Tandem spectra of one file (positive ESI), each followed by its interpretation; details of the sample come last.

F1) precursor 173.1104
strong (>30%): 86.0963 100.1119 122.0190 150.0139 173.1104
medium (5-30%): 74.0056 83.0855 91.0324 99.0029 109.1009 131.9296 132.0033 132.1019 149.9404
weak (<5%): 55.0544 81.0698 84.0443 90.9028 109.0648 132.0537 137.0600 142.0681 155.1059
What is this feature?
Composition C8H17N2S+; not identified further. A better scan would help confirm this. Observed at 396 s.

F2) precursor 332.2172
strong (>30%): 86.0963 [C5H12N+] 173.1282 [C8H17N2O2+ (C7H13NO3 lost)] 219.1336 [C9H19N2O4+ (C6H11NO lost)]
medium (5-30%): 60.0445 [C2H6NO+] 132.1017 [C6H14NO2+] 135.0438 [C8H7O2+ (C7H23N3O3 lost)] 195.0648 201.1228 [C9H17N2O3+ (C6H13NO2 lost)] 315.1222
weak (<5%): 125.1073 [C7H13N2+] 128.1069 155.1177 [C8H15N2O+ (C7H15NO4 lost)] 181.0856 183.1126 [C9H15N2O2+ (C6H15NO3 lost)] 193.0862 273.1106
Identity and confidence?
[M+H]+ of C15H29N3O5; a weak lead is Leu-Ser-Ile, CCC(C)C(NC(=O)C(CO)NC(=O)C(N)CC(C)C)C(=O)O or something close to it. (p = 0.51). Observed at 275 s.
Ranked candidates for C15H29N3O5 [M+H]+: Ile-Ser-Ile, CCC(C)C(N)C(=O)NC(CO)C(=O)NC(C(=O)O)C(C)CC (11%); Leu-Ser-Leu, CC(C)CC(N)C(=O)NC(CO)C(=O)NC(CC(C)C)C(=O)O (6%); Ile-Ser-Leu, CCC(C)C(N)C(=O)NC(CO)C(=O)NC(CC(C)C)C(=O)O (4%); Leu-Ser-Ile, CCC(C)C(NC(=O)C(CO)NC(=O)C(N)CC(C)C)C(=O)O (4%); something else (75%)

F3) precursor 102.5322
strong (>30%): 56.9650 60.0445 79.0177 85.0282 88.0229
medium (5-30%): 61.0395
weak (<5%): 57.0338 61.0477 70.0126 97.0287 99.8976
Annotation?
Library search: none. Formula: undetermined. Observed at 417 s.

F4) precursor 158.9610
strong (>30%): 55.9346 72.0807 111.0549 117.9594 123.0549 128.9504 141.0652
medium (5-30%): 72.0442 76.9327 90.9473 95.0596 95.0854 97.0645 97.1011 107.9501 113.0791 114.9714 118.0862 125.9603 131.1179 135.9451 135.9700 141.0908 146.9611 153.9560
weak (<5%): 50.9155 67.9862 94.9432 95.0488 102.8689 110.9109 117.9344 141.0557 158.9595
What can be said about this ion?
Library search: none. Formula: undetermined. Neutral losses: CH2O to 128.9504. Observed at 400 s.

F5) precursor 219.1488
strong (>30%): 131.0489 [C9H7O+ (C4H12N2 lost)] 202.1222 [C13H16NO+ (NH3 lost)]
medium (5-30%): 72.0807 [C4H10N+ (C9H9NO lost)] 219.1487 [C13H19N2O+ (precursor)]
weak (<5%): 89.1071 103.0539
Annotation?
[M+H]+ of C13H18N2O; probably Cinnamoyl putrescin, NCCCCNC(=O)C=Cc1ccccc1 or a near isomer. (p = 0.84). Observed at 267 s.
Ranked candidates for C13H18N2O [M+H]+: Cinnamoyl putrescin, NCCCCNC(=O)C=Cc1ccccc1 (49%); something else (51%)

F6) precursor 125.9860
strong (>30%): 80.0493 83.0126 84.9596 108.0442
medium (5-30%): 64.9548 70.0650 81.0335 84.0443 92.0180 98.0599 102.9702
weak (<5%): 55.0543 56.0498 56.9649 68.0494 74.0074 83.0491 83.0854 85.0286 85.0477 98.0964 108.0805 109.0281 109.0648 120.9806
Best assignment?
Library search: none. Formula: undetermined. Observed at 276 s.

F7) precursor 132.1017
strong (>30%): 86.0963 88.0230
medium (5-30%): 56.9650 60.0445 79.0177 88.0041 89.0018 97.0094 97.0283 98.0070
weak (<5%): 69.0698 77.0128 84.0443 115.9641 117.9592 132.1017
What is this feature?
Ion C6H14NO2+, likely [M+H]+ of C6H13NO2; structure open. Much of the strong signal is not assigned to this ion. Observed at 260 s.

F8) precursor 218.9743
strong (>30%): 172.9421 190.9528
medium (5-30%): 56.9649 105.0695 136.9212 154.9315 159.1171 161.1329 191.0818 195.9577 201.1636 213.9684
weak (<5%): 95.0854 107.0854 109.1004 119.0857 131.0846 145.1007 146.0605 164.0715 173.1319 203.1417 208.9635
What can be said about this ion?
Reads as inorganic or metal-containing ion. (p = 0.80). Observed at 325 s.

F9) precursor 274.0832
strong (>30%): 131.0853 [C10H11+ (CH6NO5P lost)] 159.0802
medium (5-30%): 117.0695 [C9H9+ (C2H8NO5P lost)] 131.0491 [C9H7O+ (C2H10NO4P lost)] 141.0696 [C11H9+ (H8NO5P lost)] 144.0571 169.0761 257.0570 [C11H14O5P+ (NH3 lost)]
Identity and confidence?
Ion formula probably C11H17NO5P+. (p = 0.63). Observed at 460 s.

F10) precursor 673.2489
strong (>30%): 70.0650 [C4H8N+] 72.0807 [C4H10N+] 86.0963 [C5H12N+] 339.0968 [C18H15N2O5+] 367.0919 [C19H15N2O6+] 385.1021 [C19H17N2O7+]
medium (5-30%): 60.0444 [C2H6NO+] 69.0698 [C5H9+] 74.0599 [C3H8NO+] 84.0443 [C4H6NO+] 84.0806 [C5H10N+] 87.0550 [C3H7N2O+] 110.0708 [C5H8N3+] 120.0806 [C8H10N+] 129.1021 [C6H13N2O+] 136.0754 [C8H10NO+] 240.1015 [C15H14NO2+] 255.1117 [C15H15N2O2+] 257.1280 [C15H17N2O2+] 270.0999 283.1073 [C16H15N2O3+] 301.1177 [C16H17N2O4+] 307.0710 [C17H11N2O4+] 323.1020 [C18H15N2O4+] 341.1097 349.0811 [C19H13N2O5+]
weak (<5%): 55.0543 56.0497 [C3H6N+] 87.0993 88.0392 [C3H6NO2+] 91.0540 102.0548 [C4H8NO2+] 143.1178 206.0443 299.1025 [C16H15N2O4+] 339.0651
What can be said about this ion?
Ion formula probably C35H37N4O10+. (p = 0.74). Observed at 419 s.

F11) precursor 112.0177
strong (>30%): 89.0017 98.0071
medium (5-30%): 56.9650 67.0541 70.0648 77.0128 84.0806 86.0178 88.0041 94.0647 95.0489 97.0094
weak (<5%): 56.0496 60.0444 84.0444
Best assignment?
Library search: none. Formula: undetermined. Observed at 383 s.

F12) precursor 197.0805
strong (>30%): 140.0465 [C7H8O3+•] 155.0700 [C8H11O3+ (C2H2O lost)]
medium (5-30%): 123.0439 [C7H7O2+ (C3H6O2 lost)] 197.0804 [C10H13O4+ (precursor)]
weak (<5%): 173.0807
Which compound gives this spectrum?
[M+H]+ of C10H12O4; a weak lead is 3',5'-Dimethoxy-4'-hydroxyacetophenone, COc1cc(C(C)=O)cc(OC)c1O or something close to it. Class: Organooxygen compounds. (p = 0.65). Observed at 320 s.
Ranked candidates for C10H12O4 [M+H]+: 3',5'-Dimethoxy-4'-hydroxyacetophenone, COc1cc(C(C)=O)cc(OC)c1O (28%); 1-(3-hydroxy-4,5-dimethoxyphenyl)ethanone, COc1cc(C(C)=O)cc(O)c1OC (3%); something else (69%)

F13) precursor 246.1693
strong (>30%): 109.1010 [C8H13+ (C4H11NO4 lost)] 127.1115 [C8H15O+ (C4H9NO3 lost)] 179.1064 [C11H15O2+ (CH9NO2 lost)] 197.1169 [C11H17O3+ (CH7NO lost)]
medium (5-30%): 119.0853 [C9H11+ (C3H13NO4 lost)] 123.1165 [C9H15+ (C3H9NO4 lost)] 137.0957 [C9H13O+ (C3H11NO3 lost)] 151.1115 [C10H15O+ (C2H9NO3 lost)] 155.1061 [C9H15O2+ (C3H9NO2 lost)] 161.0960 [C11H13O+ (CH11NO3 lost)] 173.1170 [C9H17O3+ (C3H7NO lost)] 211.1321 [C12H19O3+ (H2O + NH3 lost)]
weak (<5%): 95.0851 106.0859 133.1010 176.9715 228.2315
What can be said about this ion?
Tentatively the lipid FA 11:2;O2 methyl ester (C12H20O4, [M+NH4]+). (p = 0.50). Observed at 435 s.

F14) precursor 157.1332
strong (>30%): 75.0552 [C2H7N2O+ (C6H10 lost)] 157.1333 [C8H17N2O+ (precursor)]
medium (5-30%): 83.0854 [C6H11+ (C2H6N2O lost)] 100.1119 [C6H14N+ (C2H3NO lost)]
weak (<5%): 55.0544 [C4H7+ (C4H10N2O lost)] 58.0289 116.0700
Which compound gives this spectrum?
[M+H]+ of C8H16N2O; best candidate, uncertain: 1-cyclohexyl-3-methylurea, CNC(=O)NC1CCCCC1. (p = 0.61). Observed at 314 s.
Ranked candidates for C8H16N2O [M+H]+: 1-cyclohexyl-3-methylurea, CNC(=O)NC1CCCCC1 (61%); something else (39%)

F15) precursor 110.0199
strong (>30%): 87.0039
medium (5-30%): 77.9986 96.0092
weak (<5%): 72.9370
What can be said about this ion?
Probably not a sample metabolite as such: magnesium adduct ion, MgC2H4N3O+. A better scan would help confirm this. (p = 0.90). Observed at 386 s.

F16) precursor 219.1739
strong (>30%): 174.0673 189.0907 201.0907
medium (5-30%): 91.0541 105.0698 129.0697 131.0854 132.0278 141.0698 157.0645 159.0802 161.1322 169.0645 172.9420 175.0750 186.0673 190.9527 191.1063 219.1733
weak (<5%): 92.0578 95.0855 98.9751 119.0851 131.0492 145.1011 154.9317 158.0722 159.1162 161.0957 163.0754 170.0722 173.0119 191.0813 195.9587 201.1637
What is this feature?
Composition C15H23O+; not identified further. Much of the strong signal is not assigned to this ion. Observed at 296 s.

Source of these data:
Species: Nicotiana benthamiana
Acquired on: Q Exactive
Preparation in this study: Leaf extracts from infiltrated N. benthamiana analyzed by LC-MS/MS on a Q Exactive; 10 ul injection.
Treatment: no labeled substrate
Material: leaf
Genotype: expressing PmSPS2
Data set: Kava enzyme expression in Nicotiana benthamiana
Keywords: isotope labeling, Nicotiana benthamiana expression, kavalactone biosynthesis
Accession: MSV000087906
